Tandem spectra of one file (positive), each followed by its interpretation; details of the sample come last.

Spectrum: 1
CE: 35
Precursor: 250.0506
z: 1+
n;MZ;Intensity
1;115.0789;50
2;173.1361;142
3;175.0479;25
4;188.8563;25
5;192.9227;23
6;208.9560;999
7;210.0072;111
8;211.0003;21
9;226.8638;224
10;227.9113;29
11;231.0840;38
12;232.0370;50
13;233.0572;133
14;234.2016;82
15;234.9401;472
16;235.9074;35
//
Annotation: Likely inorganic or metal-containing ion. A better scan would help confirm this. Confidence 0.78. Observed at 802 s.

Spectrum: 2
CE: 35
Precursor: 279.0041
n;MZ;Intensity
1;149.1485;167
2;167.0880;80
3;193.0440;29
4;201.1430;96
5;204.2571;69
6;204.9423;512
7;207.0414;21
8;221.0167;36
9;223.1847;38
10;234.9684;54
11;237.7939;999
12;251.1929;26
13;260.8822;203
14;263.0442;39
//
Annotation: Likely inorganic or metal-containing ion. A better scan would help confirm this. Confidence 0.78. Observed at 802 s.

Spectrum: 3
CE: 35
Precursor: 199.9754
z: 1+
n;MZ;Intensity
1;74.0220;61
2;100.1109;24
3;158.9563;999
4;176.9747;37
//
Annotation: Likely inorganic or metal-containing ion. Confidence 0.65. The spectrum may be mixed. Observed at 803 s.

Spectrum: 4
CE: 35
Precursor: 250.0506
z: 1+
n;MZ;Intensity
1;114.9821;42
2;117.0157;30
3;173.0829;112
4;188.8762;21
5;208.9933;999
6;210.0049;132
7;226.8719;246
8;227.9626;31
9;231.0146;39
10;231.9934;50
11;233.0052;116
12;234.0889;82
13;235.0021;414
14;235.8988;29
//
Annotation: Likely inorganic or metal-containing ion. A better scan would help confirm this. Confidence 0.78. Observed at 804 s.

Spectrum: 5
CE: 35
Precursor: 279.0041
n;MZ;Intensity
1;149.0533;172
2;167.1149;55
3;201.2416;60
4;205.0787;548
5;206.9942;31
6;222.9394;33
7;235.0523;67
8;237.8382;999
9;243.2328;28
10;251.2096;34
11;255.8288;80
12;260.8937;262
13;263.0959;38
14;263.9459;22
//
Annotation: Likely inorganic or metal-containing ion. A better scan would help confirm this. Confidence 0.78. Observed at 805 s.

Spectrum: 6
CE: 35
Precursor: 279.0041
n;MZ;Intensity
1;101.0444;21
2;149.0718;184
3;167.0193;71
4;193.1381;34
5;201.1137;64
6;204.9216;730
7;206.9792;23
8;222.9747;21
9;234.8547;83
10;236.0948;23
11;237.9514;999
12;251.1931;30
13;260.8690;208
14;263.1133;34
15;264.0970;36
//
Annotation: Likely inorganic or metal-containing ion. A better scan would help confirm this. Confidence 0.78. Observed at 807 s.

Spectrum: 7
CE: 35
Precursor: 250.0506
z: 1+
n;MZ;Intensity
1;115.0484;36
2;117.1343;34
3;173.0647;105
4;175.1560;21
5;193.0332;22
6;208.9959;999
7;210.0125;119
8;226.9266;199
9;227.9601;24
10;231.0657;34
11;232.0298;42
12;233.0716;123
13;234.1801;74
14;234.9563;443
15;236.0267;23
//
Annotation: Likely inorganic or metal-containing ion. A better scan would help confirm this. Confidence 0.78. Observed at 810 s.

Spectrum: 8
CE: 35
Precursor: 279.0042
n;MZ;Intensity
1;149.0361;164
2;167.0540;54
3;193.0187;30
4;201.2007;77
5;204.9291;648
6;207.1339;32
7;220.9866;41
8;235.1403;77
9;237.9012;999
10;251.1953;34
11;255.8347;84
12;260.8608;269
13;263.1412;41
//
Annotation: Likely inorganic or metal-containing ion. Confidence 0.80. Observed at 810 s.

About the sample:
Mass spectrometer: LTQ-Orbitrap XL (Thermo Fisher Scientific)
Sample metadata: a blank or control run
Dataset: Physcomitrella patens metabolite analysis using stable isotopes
